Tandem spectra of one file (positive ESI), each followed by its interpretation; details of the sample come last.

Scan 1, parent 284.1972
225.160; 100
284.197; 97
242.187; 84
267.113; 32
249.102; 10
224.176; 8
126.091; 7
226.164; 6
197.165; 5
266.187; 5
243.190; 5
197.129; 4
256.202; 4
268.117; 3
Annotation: Tentative composition C14H26N3O3+. Estimated probability 0.53. Eluted at 2.3 min.
Peak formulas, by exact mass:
m/z 126.091 C7H12NO+
m/z 197.129 C10H17N2O2+ loss of C4H9NO
m/z 197.165 C11H21N2O+ loss of C3H5NO2
m/z 224.176 C12H22N3O+ loss of C2H4O2
m/z 225.160 C12H21N2O2+ loss of C2H5NO
m/z 242.187 C12H24N3O2+ loss of C2H2O
m/z 256.202 C13H26N3O2+ loss of CO
m/z 266.187 C14H24N3O2+ loss of H2O
m/z 284.197 C14H26N3O3+ precursor

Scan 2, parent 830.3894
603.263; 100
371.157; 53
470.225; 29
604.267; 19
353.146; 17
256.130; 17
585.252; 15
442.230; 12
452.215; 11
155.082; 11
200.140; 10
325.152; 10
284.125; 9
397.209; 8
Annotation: Tentative composition C34H56N9O15+. Estimated probability 0.61. Eluted at 2.3 min.
Peak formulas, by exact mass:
m/z 155.082 C7H11N2O2+
m/z 200.140 C9H18N3O2+

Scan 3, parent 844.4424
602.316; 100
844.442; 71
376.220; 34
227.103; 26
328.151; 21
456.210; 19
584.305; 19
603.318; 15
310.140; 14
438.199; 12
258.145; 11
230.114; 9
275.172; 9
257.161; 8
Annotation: Tentative composition C36H62N9O14+. Estimated probability 0.68. Eluted at 1.9 min.
Peak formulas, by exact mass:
m/z 257.161 C11H21N4O3+
m/z 844.442 C36H62N9O14+ precursor

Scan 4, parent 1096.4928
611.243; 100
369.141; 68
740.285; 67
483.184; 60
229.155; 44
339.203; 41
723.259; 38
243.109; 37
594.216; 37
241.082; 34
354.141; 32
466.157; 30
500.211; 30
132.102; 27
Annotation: Small ions: 132.102 C6H14NO2+. Eluted at 2.2 min.

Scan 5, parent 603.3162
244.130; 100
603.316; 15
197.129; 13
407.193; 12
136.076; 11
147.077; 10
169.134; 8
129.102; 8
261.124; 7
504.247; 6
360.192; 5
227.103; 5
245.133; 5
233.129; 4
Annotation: [M+H]+ of C29H42N6O8; probably CC(C)C(N)C(=O)N1CCCC1C(=O)NC(Cc1ccc(O)cc1)C(=O)N1CCCC1C(=O)NC(CCC(N)=O)C(=O)O or a near isomer. Estimated probability 0.75. Eluted at 1.9 min.
Peak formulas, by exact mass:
m/z 129.102 C6H13N2O+
m/z 136.076 C8H10NO+
m/z 147.077 C5H11N2O3+
m/z 169.134 C9H17N2O+
m/z 197.129 C10H17N2O2+
m/z 233.129 C13H17N2O2+
m/z 244.130 C10H18N3O4+
m/z 261.124 C14H17N2O3+
m/z 360.192 C19H26N3O4+
m/z 407.193 C19H27N4O6+
m/z 504.247 C24H34N5O7+ loss of C5H9NO
m/z 603.316 C29H43N6O8+ precursor
Possible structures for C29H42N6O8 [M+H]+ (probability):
CC(C)C(N)C(=O)N1CCCC1C(=O)NC(Cc1ccc(O)cc1)C(=O)N1CCCC1C(=O)NC(CCC(N)=O)C(=O)O: 0.75
something else: 0.25

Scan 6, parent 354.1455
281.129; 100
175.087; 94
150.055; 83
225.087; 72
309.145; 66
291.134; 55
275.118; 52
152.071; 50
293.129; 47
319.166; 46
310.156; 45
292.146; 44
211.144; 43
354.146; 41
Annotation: Tentatively Cc1ncc(CO)c(C2NC(C(=O)O)Cc3c2[nH]c2ccccc32)c1O or a related isomer (C19H19N3O4, [M+H]+). Estimated probability 0.50. Eluted at 2.4 min.
Peak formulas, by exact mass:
m/z 150.055 C8H8NO2+
m/z 152.071 C8H10NO2+
m/z 175.087 C10H11N2O+
m/z 225.087 C10H13N2O4+
m/z 275.118 C18H15N2O+ loss of CH5NO3
m/z 281.129 C17H17N2O2+ loss of C2H3NO2
m/z 292.146 C18H18N3O+ loss of CH2O3
m/z 293.129 C18H17N2O2+ loss of CH3NO2
m/z 310.156 C18H20N3O2+ loss of CO2
m/z 354.146 C19H20N3O4+ precursor
Possible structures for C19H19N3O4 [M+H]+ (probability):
Cc1ncc(CO)c(C2NC(C(=O)O)Cc3c2[nH]c2ccccc32)c1O: 0.40
Cc1ncc(CO)c(C=NC(Cc2c[nH]c3ccccc23)C(=O)O)c1O: 0.05
O=C(O)C1=CC(=CC=NC(Cc2c[nH]c3ccccc23)C(=O)O)CCN1: 0.04
something else: 0.51

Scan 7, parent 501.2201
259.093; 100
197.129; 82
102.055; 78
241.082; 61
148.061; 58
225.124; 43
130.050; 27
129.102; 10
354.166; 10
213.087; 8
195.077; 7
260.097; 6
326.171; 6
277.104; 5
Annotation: Likely formula C21H32N4O10 ([M+H]+, ion C21H33N4O10+). Likely class: Polypeptides. Estimated probability 0.88. Eluted at 2.1 min.
Peak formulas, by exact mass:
m/z 102.055 C4H8NO2+
m/z 129.102 C6H13N2O+
m/z 130.050 C5H8NO3+
m/z 148.061 C5H10NO4+
m/z 195.077 C9H11N2O3+
m/z 197.129 C10H17N2O2+
m/z 213.087 C9H13N2O4+
m/z 225.124 C11H17N2O3+
m/z 241.082 C10H13N2O5+
m/z 259.093 C10H15N2O6+
m/z 277.104 C10H17N2O7+
m/z 326.171 C15H24N3O5+
m/z 354.166 C16H24N3O6+
Possible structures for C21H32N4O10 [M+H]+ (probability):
CC(C)CC(NC(=O)C1CCC(=O)N1)C(=O)NC(CCC(=O)O)C(=O)NC(CCC(=O)O)C(=O)O (in silico): 0.08
CCC(C)C(NC(=O)C1CCC(=O)N1)C(=O)NC(CCC(=O)O)C(=O)NC(CCC(=O)O)C(=O)O (in silico): 0.07
something else: 0.85

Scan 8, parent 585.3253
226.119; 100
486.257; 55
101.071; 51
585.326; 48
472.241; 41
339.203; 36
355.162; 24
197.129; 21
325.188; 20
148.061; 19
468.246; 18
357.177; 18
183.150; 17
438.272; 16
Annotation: Tentatively CC(C)CC(NC(=O)C(CCC(N)=O)NC(=O)C1CCCN1C(=O)C(N)C(C)C)C(=O)NC(CCC(=O)O)C(=O)O or a related isomer (C26H44N6O9, [M+H]+). Likely class: Polypeptides. Estimated probability 0.52. Eluted at 2.2 min.
Peak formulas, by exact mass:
m/z 101.071 C4H9N2O+
m/z 148.061 C5H10NO4+
m/z 183.150 C10H19N2O+
m/z 197.129 C10H17N2O2+
m/z 226.119 C10H16N3O3+
m/z 355.162 C15H23N4O6+
m/z 357.177 C15H25N4O6+
m/z 468.246 C21H34N5O7+
m/z 472.241 C20H34N5O8+
m/z 486.257 C21H36N5O8+ loss of C5H9NO
m/z 585.326 C26H45N6O9+ precursor
Possible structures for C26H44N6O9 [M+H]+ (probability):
CC(C)CC(NC(=O)C(CCC(N)=O)NC(=O)C1CCCN1C(=O)C(N)C(C)C)C(=O)NC(CCC(=O)O)C(=O)O: 0.22
CCC(C)C(NC(=O)C(CCC(N)=O)NC(=O)C1CCCN1C(=O)C(N)C(C)C)C(=O)NC(CCC(=O)O)C(=O)O (in silico): 0.04
something else: 0.74

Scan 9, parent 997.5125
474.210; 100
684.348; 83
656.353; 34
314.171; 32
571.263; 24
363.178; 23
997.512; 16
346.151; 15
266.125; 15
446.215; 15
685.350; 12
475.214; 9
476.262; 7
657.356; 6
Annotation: Likely formula C46H68N12O13 ([M+H]+, ion C46H69N12O13+). Estimated probability 0.73. Eluted at 2.3 min.
Peak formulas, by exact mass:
m/z 266.125 C11H16N5O3+
m/z 997.512 C46H69N12O13+ precursor
Possible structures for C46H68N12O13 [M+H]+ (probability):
CC(C)CC(NC(=O)C1CCCN1C(=O)C(CCC(N)=O)NC(=O)C(Cc1cnc[nH]1)NC(=O)C1CCCN1C(=O)C1CCC(=O)N1)C(=O)N1CCCC1C(=O)N1CCCC1C(=O)NC(C(=O)O)C(C)O (in silico): 0.08
CCC(C)C(NC(=O)C1CCCN1C(=O)C(CCC(N)=O)NC(=O)C(Cc1cnc[nH]1)NC(=O)C1CCCN1C(=O)C1CCC(=O)N1)C(=O)N1CCCC1C(=O)N1CCCC1C(=O)NC(C(=O)O)C(C)O (in silico): 0.03
something else: 0.89

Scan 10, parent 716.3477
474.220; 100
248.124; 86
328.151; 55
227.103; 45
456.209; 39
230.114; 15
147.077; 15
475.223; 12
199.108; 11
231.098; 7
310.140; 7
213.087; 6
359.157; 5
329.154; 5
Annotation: Tentative composition C30H50N7O13+. Estimated probability 0.68. Eluted at 2.1 min.
Peak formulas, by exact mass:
m/z 147.077 C5H11N2O3+
m/z 199.108 C9H15N2O3+

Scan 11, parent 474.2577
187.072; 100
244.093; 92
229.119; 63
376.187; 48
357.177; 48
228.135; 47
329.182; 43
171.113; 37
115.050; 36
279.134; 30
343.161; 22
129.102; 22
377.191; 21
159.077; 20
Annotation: Tentative composition C20H36N5O8+. Estimated probability 0.80. Eluted at 1.6 min.
Peak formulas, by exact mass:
m/z 115.050 C4H7N2O2+
m/z 129.102 C6H13N2O+
m/z 159.077 C6H11N2O3+
m/z 171.113 C8H15N2O2+
m/z 187.072 C7H11N2O4+
m/z 228.135 C10H18N3O3+
m/z 229.119 C10H17N2O4+
m/z 244.093 C9H14N3O5+
m/z 279.134 C14H19N2O4+
m/z 329.182 C14H25N4O5+
m/z 343.161 C14H23N4O6+
m/z 357.177 C15H25N4O6+
m/z 376.187 C19H26N3O5+ loss of CH10N2O3

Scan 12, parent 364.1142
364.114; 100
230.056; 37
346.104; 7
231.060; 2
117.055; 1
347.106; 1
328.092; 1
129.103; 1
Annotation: [M+H]+ of C16H17N3O7, probably 7,8-Didemethyl-8-hydroxy-5-deazariboflavin, O=c1nc2n(CC(O)C(O)C(O)CO)c3cc(O)ccc3cc-2c(=O)[nH]1. Estimated probability 0.81. Eluted at 1.8 min.
Peak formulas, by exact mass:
m/z 230.056 C11H8N3O3+ from *n1c2nc(=O)[nH]c(=O)c-2cc2ccc(O)cc21
m/z 346.104 C16H16N3O6+ loss of H2O
m/z 364.114 C16H18N3O7+ precursor
Possible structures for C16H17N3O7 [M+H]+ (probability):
7,8-Didemethyl-8-hydroxy-5-deazariboflavin, O=c1nc2n(CC(O)C(O)C(O)CO)c3cc(O)ccc3cc-2c(=O)[nH]1: 0.81
something else: 0.19

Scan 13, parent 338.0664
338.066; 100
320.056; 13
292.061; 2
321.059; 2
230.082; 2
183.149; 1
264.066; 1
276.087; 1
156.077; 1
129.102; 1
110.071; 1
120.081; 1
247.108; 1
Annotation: Tentative composition C18H12NO6+. Estimated probability 0.61. Eluted at 1.9 min.
Peak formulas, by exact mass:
m/z 264.066 C16H10NO3+ loss of C2H2O3
m/z 292.061 C17H10NO4+ loss of CH2O2
m/z 320.056 C18H10NO5+ loss of H2O
m/z 338.066 C18H12NO6+ precursor

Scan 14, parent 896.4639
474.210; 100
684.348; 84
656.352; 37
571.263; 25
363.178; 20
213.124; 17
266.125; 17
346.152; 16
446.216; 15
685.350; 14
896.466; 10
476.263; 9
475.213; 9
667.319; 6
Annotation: Tentative composition C42H62N11O11+. Estimated probability 0.56. Eluted at 2.3 min.
Peak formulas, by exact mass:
m/z 213.124 C10H17N2O3+
m/z 266.125 C11H16N5O3+
m/z 896.466 C42H62N11O11+ precursor

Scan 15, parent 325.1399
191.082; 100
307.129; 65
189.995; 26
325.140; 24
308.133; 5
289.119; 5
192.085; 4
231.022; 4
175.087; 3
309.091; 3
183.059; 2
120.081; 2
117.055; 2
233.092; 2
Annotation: [M+H]+ of C15H20N2O6; best candidate, uncertain: Quinoxalinedione + 2Methyl +, Cc1cc2[nH]c(=O)c(=O)n(CC(O)C(O)C(O)CO)c2cc1C. Likely class: Diazanaphthalenes. Estimated probability 0.57. Eluted at 2.2 min.
Peak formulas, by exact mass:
m/z 191.082 C10H11N2O2+
m/z 289.119 C15H17N2O4+ loss of 2 H2O
m/z 307.129 C15H19N2O5+ loss of H2O
m/z 325.140 C15H21N2O6+ precursor
Possible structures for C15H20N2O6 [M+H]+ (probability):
Quinoxalinedione + 2Methyl +, Cc1cc2[nH]c(=O)c(=O)n(CC(O)C(O)C(O)CO)c2cc1C: 0.57
CC1NC(=O)c2ccccc2N(CC(O)C(O)C(O)CO)C1=O: 0.04
Cc1cc2[nH]c(=O)c(=O)[nH]c2c(CC(O)C(O)C(O)CO)c1C: 0.04
something else: 0.35

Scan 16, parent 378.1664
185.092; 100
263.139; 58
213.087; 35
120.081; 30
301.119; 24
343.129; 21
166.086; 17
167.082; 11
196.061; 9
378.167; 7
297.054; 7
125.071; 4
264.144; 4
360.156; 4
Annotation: Tentatively Asp-Pro-Phe, NC(CC(=O)O)C(=O)N1CCCC1C(=O)NC(Cc1ccccc1)C(=O)O or a related isomer (C18H23N3O6, [M+H]+). Likely class: Polypeptides. Estimated probability 0.53. Eluted at 2.1 min.
Peak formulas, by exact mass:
m/z 120.081 C8H10N+
m/z 125.071 C6H9N2O+
m/z 166.086 C9H12NO2+
m/z 167.082 C8H11N2O2+
m/z 185.092 C8H13N2O3+
m/z 196.061 C9H10NO4+
m/z 213.087 C9H13N2O4+
m/z 263.139 C14H19N2O3+
m/z 301.119 C16H17N2O4+ loss of C2H7NO2
m/z 343.129 C18H19N2O5+ loss of H2O + NH3
m/z 360.156 C18H22N3O5+ loss of H2O
m/z 378.167 C18H24N3O6+ precursor
Possible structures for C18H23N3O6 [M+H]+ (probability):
Asp-Pro-Phe, NC(CC(=O)O)C(=O)N1CCCC1C(=O)NC(Cc1ccccc1)C(=O)O: 0.53
something else: 0.47

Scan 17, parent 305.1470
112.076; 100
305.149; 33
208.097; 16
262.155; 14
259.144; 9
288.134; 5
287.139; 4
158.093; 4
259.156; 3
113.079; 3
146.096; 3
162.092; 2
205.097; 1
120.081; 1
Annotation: Tentative composition C14H22N2NaO4+. This ion alone may not settle the call. Estimated probability 0.68. Eluted at 2.0 min.
Peak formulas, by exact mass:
m/z 112.076 C6H10NO+
m/z 208.097 C11H14NO3+ loss of C3H8NNaO
m/z 305.149 C14H22N2NaO4+ precursor

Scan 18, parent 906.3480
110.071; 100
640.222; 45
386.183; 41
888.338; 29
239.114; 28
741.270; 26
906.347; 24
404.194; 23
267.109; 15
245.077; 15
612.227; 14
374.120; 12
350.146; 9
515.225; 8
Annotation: Likely formula C38H51N9O17 ([M+H]+, ion C38H52N9O17+). Estimated probability 0.82. Eluted at 2.2 min.
Peak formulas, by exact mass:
m/z 110.071 C5H8N3+
m/z 239.114 C10H15N4O3+
m/z 888.338 C38H50N9O16+ loss of H2O
m/z 906.347 C38H52N9O17+ precursor

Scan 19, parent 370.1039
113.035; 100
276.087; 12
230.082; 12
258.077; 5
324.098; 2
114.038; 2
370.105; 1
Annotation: Ranked ion formulas (unconfirmed): C18H16N3O6+, score 0.70; C16H18F2N3O3S+, score 0.27. Top candidate: [M+H]+ of C18H15N3O6. Under C18H16N3O6+: main product ions: 276.087 C14H14NO5+, 258.077 C14H12NO4+, 230.082 C13H12NO3+, 113.035 C4H5N2O2+. Eluted at 2.3 min.

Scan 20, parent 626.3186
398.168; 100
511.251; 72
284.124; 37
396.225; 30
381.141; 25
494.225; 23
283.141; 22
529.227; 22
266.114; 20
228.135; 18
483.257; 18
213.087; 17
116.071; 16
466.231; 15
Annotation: Small ions: 116.071 C5H10NO2+. Eluted at 2.3 min.

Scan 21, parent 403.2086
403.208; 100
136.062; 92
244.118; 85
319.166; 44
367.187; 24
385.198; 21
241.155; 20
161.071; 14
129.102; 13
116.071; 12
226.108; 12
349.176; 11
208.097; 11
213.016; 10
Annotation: Likely formula C18H30N2O8 ([M+H]+, ion C18H31N2O8+). A better scan would help confirm this. Estimated probability 0.82. Eluted at 2.0 min.
Peak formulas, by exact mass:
m/z 116.071 C5H10NO2+
m/z 129.102 C6H13N2O+
m/z 161.071 C9H9N2O+
m/z 208.097 C11H14NO3+
m/z 226.108 C11H16NO4+
m/z 241.155 C12H21N2O3+
m/z 244.118 C11H18NO5+
m/z 319.166 C17H23N2O4+ loss of CH8O4
m/z 349.176 C18H25N2O5+ loss of 3 H2O
m/z 367.187 C18H27N2O6+ loss of 2 H2O
m/z 385.198 C18H29N2O7+ loss of H2O
m/z 403.208 C18H31N2O8+ precursor

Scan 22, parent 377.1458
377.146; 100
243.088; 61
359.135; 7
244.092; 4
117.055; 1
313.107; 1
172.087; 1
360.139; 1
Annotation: [M+H]+ of C17H20N4O6, probably Riboflavin, Cc1cc2nc3c(=O)[nH]c(=O)nc-3n(CC(O)C(O)C(O)CO)c2cc1C. Estimated probability 0.90. Eluted at 2.3 min.
Peak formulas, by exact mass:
m/z 243.088 C12H11N4O2+ from *n1c2nc(=O)[nH]c(=O)c-2nc2cc(C)c(C)cc21
m/z 359.135 C17H19N4O5+ loss of H2O
m/z 377.146 C17H21N4O6+ precursor
Possible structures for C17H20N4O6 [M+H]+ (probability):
Riboflavin, Cc1cc2nc3c(=O)[nH]c(=O)nc-3n(CC(O)C(O)C(O)CO)c2cc1C: 0.90
something else: 0.10

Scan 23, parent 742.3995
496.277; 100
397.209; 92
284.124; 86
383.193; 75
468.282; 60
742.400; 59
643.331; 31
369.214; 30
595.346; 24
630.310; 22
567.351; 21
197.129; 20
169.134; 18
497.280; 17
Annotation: Tentatively CCC(C)C(NC(=O)C(CCC(=O)O)NC(=O)CNC(=O)C1CCCN1C(=O)C(N)C(C)C)C(=O)NC(C(=O)NC(CCC(=O)O)C(=O)O)C(C)C or a related isomer (C33H55N7O12, [M+H]+). Estimated probability 0.52. Eluted at 2.4 min.
Peak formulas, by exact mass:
m/z 169.134 C9H17N2O+
m/z 197.129 C10H17N2O2+
m/z 643.331 C28H47N6O11+ loss of C5H9NO
m/z 742.400 C33H56N7O12+ precursor
Possible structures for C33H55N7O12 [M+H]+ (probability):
CCC(C)C(NC(=O)C(CCC(=O)O)NC(=O)CNC(=O)C1CCCN1C(=O)C(N)C(C)C)C(=O)NC(C(=O)NC(CCC(=O)O)C(=O)O)C(C)C: 0.52
CC(C)CC(NC(=O)C(CCC(=O)O)NC(=O)CNC(=O)C1CCCN1C(=O)C(N)C(C)C)C(=O)NC(C(=O)NC(CCC(=O)O)C(=O)O)C(C)C (in silico): 0.03
something else: 0.45

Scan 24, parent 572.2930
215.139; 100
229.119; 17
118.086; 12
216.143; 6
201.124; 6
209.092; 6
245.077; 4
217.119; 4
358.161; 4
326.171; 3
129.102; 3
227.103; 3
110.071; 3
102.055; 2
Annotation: Likely formula C25H41N5O10 ([M+H]+, ion C25H42N5O10+). Estimated probability 0.89. Eluted at 2.0 min.
Peak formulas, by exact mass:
m/z 118.086 C5H12NO2+
m/z 201.124 C9H17N2O3+
m/z 209.092 C10H13N2O3+
m/z 215.139 C10H19N2O3+
m/z 229.119 C10H17N2O4+

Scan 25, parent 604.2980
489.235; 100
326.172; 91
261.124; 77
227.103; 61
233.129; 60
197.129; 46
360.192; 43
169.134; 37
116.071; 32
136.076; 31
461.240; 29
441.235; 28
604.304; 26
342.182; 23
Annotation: [M+H]+ of C29H41N5O9; probably beta-casochemotide-1, CC(C)C(NC(=O)C1CCCN1C(=O)C(N)Cc1ccc(O)cc1)C(=O)NC(CCC(=O)O)C(=O)N1CCCC1C(=O)O or a near isomer. Likely class: Polypeptides. Estimated probability 0.73. Eluted at 2.2 min.
Peak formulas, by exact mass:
m/z 116.071 C5H10NO2+
m/z 136.076 C8H10NO+
m/z 169.134 C9H17N2O+
m/z 197.129 C10H17N2O2+
m/z 227.103 C10H15N2O4+
m/z 233.129 C13H17N2O2+
m/z 261.124 C14H17N2O3+
m/z 326.172 C15H24N3O5+
m/z 342.182 C19H24N3O3+
m/z 360.192 C19H26N3O4+
m/z 441.235 C20H33N4O7+
m/z 461.240 C23H33N4O6+
m/z 489.235 C24H33N4O7+
m/z 604.304 C29H42N5O9+ precursor
Possible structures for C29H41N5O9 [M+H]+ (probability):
beta-casochemotide-1, CC(C)C(NC(=O)C1CCCN1C(=O)C(N)Cc1ccc(O)cc1)C(=O)NC(CCC(=O)O)C(=O)N1CCCC1C(=O)O: 0.73
something else: 0.27

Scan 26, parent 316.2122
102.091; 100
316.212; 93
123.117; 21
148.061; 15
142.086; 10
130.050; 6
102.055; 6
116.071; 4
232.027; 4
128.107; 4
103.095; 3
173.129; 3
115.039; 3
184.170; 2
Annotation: Tentative composition C16H30NO5+. Estimated probability 0.84. Eluted at 1.8 min.
Peak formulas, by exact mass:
m/z 102.055 C4H8NO2+
m/z 102.091 C5H12NO+
m/z 116.071 C5H10NO2+
m/z 123.117 C9H15+
m/z 130.050 C5H8NO3+
m/z 142.086 C7H12NO2+
m/z 148.061 C5H10NO4+
m/z 316.212 C16H30NO5+ precursor
Possible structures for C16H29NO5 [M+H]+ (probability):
CC1(C)CC(OC(=O)CCCC(=O)O)CC(C)(C)N1CCO (in silico): 0.12
something else: 0.88

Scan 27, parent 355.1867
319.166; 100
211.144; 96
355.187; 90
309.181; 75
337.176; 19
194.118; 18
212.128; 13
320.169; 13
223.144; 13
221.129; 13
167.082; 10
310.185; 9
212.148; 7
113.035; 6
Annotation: Tentatively CC(C)CC1C(=O)N2CCCC2C2(O)OC(C(=O)O)(C(C)C)C(=O)N12 or a related isomer (C17H26N2O6, [M+H]+). Estimated probability 0.50. Eluted at 2.4 min.
Peak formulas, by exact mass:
m/z 113.035 C4H5N2O2+
m/z 167.082 C8H11N2O2+
m/z 194.118 C11H16NO2+
m/z 211.144 C11H19N2O2+
m/z 212.128 C11H18NO3+
m/z 221.129 C12H17N2O2+
m/z 223.144 C12H19N2O2+
m/z 309.181 C16H25N2O4+ loss of CH2O2
m/z 319.166 C17H23N2O4+ loss of 2 H2O
m/z 337.176 C17H25N2O5+ loss of H2O
m/z 355.187 C17H27N2O6+ precursor
Possible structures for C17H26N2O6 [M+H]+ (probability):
CC(C)CC1C(=O)N2CCCC2C2(O)OC(C(=O)O)(C(C)C)C(=O)N12: 0.27
something else: 0.73

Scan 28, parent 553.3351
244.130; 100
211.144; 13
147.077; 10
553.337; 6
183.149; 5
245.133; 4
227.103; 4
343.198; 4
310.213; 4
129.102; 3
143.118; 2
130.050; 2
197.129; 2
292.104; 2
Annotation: Tentatively CC(C)CC(N)C(=O)N1CCCC1C(=O)NC(C(=O)N1CCCC1C(=O)NC(CCC(N)=O)C(=O)O)C(C)C or a related isomer (C26H44N6O7, [M+H]+). Estimated probability 0.53. Eluted at 2.2 min.
Peak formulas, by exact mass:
m/z 147.077 C5H11N2O3+
m/z 183.149 C10H19N2O+
m/z 211.144 C11H19N2O2+
m/z 244.130 C10H18N3O4+
m/z 343.198 C15H27N4O5+
m/z 553.337 C26H45N6O7+ precursor
Possible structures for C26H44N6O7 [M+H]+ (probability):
CC(C)CC(N)C(=O)N1CCCC1C(=O)NC(C(=O)N1CCCC1C(=O)NC(CCC(N)=O)C(=O)O)C(C)C: 0.53
CCC(C)C(N)C(=O)N1CCCC1C(=O)NC(C(=O)N1CCCC1C(=O)NC(CCC(N)=O)C(=O)O)C(C)C (in silico): 0.07
something else: 0.40

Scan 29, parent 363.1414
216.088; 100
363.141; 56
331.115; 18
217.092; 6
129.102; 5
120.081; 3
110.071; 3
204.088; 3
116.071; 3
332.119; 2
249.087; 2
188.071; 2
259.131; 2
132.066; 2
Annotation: Precursor loses CH4O to 331.115. Eluted at 2.0 min.

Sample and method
Sample origin: Streptomyces sp.
Instrument: Q Exactive
Medium: ISP-2 agar
Material: culture extract
Time: 14 days
Extract: methanol
Method: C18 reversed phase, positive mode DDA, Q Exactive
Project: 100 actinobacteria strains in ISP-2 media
